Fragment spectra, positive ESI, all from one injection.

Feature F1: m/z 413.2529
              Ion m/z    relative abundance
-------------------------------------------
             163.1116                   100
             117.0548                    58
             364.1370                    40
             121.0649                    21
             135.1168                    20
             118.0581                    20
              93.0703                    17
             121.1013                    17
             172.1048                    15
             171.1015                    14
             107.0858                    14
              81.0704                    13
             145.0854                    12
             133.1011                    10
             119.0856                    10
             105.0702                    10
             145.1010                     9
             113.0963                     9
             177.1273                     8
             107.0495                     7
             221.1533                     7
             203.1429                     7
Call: Assigned ions: 163.1116 C11H15O+, 135.1168 C10H15+, 121.1013 C9H13+, 121.0649 C8H9O+, 117.0548 C5H9O3+, 93.0703 C7H9+. Ion C22H37O7+, likely [M+H]+ of C22H36O7; structure open. Observed at 8.2 min.

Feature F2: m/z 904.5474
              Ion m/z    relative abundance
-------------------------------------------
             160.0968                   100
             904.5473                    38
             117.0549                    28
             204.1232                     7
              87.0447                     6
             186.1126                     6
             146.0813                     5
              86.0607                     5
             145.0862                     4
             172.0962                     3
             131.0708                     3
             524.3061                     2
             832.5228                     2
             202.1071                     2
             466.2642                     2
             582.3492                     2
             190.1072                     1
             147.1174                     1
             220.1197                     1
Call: By mass alone: 160.0968 C7H14NO3+, 117.0549 C5H9O3+. Observed at 8.5 min.

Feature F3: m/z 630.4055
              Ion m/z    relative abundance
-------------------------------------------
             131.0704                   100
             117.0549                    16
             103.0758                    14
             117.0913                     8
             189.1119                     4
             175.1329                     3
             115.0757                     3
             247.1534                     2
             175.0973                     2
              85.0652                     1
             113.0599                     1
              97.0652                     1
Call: Fragment formulas: 131.0704 C6H11O3+, 117.0913 C6H13O2+, 117.0549 C5H9O3+, 103.0758 C5H11O2+. Best ion formula, uncertain: C29H60NO13+. Observed at 8.8 min.

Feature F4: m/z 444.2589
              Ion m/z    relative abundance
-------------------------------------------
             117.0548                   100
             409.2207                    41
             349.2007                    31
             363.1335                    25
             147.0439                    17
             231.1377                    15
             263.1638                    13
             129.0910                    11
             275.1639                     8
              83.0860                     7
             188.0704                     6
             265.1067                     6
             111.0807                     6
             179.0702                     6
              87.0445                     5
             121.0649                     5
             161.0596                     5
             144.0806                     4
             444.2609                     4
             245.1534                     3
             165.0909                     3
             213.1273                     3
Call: Fragment formulas: 349.2007 C20H29O5+, 117.0548 C5H9O3+. Ion C22H38NO8+, likely [M+NH4]+ of C22H34O8; structure open. Observed at 8.7 min.

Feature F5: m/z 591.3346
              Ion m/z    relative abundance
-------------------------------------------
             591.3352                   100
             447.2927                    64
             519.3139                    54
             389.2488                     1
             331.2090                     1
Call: Main product ions: 519.3139 C24H48NaO10+, 447.2927 C21H44NaO8+. Best ion formula, uncertain: C27H52NaO12+. Observed at 8.4 min.

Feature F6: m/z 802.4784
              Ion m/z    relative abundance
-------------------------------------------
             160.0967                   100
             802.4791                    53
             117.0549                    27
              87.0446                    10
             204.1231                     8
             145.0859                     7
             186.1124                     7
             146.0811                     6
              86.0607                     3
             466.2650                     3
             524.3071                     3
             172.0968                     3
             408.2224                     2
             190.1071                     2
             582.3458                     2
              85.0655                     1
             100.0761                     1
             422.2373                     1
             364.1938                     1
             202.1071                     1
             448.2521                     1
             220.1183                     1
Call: By mass alone: 160.0967 C7H14NO3+, 146.0811 C6H12NO3+, 145.0859 C7H13O3+, 117.0549 C5H9O3+, 87.0446 C4H7O2+. Observed at 8.5 min.

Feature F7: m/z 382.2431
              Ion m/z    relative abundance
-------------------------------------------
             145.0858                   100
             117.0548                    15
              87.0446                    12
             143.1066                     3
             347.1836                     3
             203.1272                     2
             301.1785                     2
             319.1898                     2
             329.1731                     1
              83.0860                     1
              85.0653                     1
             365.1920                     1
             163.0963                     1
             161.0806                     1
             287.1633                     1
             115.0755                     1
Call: Main product ions: 145.0858 C7H13O3+, 117.0548 C5H9O3+, 87.0446 C4H7O2+. Ion C17H36NO8+, likely [M+NH4]+ of C17H32O8; structure open. Observed at 8.4 min.

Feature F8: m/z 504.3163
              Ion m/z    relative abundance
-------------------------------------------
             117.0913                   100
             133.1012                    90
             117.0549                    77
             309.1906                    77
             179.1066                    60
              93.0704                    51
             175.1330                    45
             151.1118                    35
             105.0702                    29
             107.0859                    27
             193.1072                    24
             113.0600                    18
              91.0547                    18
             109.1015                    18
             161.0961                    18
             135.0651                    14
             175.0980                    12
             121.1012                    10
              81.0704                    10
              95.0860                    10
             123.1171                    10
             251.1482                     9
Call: Ion C25H46NO9+, likely [M+NH4]+ of C25H42O9; structure open. Observed at 8.7 min.

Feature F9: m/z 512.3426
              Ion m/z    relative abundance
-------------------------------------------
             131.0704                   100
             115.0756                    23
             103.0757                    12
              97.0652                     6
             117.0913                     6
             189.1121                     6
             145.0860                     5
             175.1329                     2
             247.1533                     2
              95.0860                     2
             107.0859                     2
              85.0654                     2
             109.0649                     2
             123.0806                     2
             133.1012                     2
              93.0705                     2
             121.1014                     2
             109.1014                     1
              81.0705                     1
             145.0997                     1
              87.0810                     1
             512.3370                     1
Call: Main product ions: 131.0704 C6H11O3+, 115.0756 C6H11O2+. Best ion formula, uncertain: C24H50NO10+. Observed at 8.3 min.

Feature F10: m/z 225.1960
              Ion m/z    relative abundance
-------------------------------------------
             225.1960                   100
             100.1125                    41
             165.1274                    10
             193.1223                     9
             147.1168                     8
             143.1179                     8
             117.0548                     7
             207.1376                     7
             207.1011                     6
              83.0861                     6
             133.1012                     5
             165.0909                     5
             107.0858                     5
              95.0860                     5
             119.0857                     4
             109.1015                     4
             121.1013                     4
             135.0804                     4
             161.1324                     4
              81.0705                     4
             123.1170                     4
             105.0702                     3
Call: Main product ions: 165.1274 C11H17O+, 100.1125 C6H14N+. Tentatively Dicyclohexylurea, O=C(NC1CCCCC1)NC1CCCCC1 (C13H24N2O, [M+H]+). Observed at 8.6 min.
Candidates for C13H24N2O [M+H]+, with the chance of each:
  Dicyclohexylurea, O=C(NC1CCCCC1)NC1CCCCC1 69%
  other 31%

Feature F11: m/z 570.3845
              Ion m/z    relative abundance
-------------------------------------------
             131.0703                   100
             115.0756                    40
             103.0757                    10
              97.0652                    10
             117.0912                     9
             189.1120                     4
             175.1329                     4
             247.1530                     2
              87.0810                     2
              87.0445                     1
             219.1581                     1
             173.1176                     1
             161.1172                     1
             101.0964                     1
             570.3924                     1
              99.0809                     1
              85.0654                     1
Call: Ranked ion formulas (unconfirmed): C27H56NO11+ (score 0.84, explains 91%). If right, neutral C27H52O11, [M+NH4]+. Assuming C27H56NO11+: peaks explained: 131.0703 C6H11O3+, 115.0756 C6H11O2+, 103.0757 C5H11O2+, 97.0652 C6H9O+. Observed at 8.7 min.

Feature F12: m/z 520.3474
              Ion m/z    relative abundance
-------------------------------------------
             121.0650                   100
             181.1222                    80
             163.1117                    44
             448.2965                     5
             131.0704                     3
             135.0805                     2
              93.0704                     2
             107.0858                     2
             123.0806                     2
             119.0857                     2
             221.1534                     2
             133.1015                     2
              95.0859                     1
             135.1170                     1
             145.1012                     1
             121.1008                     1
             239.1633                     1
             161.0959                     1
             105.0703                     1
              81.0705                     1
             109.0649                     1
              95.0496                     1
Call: Ranked ion formulas (unconfirmed): C26H50NO9+ (score 0.80, explains 91%). Assuming C26H50NO9+: fragments: 181.1222 C11H17O2+, 121.0650 C8H9O+. Observed at 8.5 min.

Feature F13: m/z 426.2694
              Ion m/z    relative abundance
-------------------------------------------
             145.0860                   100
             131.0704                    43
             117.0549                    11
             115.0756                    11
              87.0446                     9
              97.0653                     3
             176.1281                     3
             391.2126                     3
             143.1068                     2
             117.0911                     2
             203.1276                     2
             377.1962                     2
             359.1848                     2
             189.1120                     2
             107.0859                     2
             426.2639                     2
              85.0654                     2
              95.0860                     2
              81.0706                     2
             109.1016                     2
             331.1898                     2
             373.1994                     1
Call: Main product ions: 145.0860 C7H13O3+, 131.0704 C6H11O3+, 117.0549 C5H9O3+, 115.0756 C6H11O2+, 87.0446 C4H7O2+. Ion C19H40NO9+, likely [M+NH4]+ of C19H36O9; structure open. Observed at 8.5 min.

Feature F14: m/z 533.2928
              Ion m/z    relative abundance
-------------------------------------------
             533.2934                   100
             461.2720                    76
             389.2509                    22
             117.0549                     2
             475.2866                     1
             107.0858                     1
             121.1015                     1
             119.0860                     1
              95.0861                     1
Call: Assigned ions: 461.2720 C21H42NaO9+, 389.2509 C18H38NaO7+. Ion C24H46NaO11+, likely [M+Na]+ of C24H46O11; structure open. Observed at 8.6 min.

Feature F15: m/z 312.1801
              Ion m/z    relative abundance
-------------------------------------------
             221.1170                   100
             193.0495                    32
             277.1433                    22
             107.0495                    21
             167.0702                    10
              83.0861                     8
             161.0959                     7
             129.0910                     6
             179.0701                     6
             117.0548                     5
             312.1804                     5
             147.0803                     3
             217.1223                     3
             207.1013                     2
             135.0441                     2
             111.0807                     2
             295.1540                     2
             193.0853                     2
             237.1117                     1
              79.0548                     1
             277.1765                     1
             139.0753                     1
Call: Neutral losses: H2O + NH3 to 277.1433, C3H9NO2 to 221.1170. Peaks explained: 277.1433 C16H21O4+, 221.1170 C13H17O3+, 167.0702 C9H11O3+, 107.0495 C7H7O+. Ion C16H26NO5+, likely [M+NH4]+ of C16H22O5; structure open. Observed at 8.7 min.

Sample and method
Source given for the study: environmental samples
MS platform: Q Exactive
Preparation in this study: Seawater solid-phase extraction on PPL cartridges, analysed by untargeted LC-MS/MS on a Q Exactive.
Extract: PPL solid-phase extraction
Material: coastal sea water DOM
Dataset: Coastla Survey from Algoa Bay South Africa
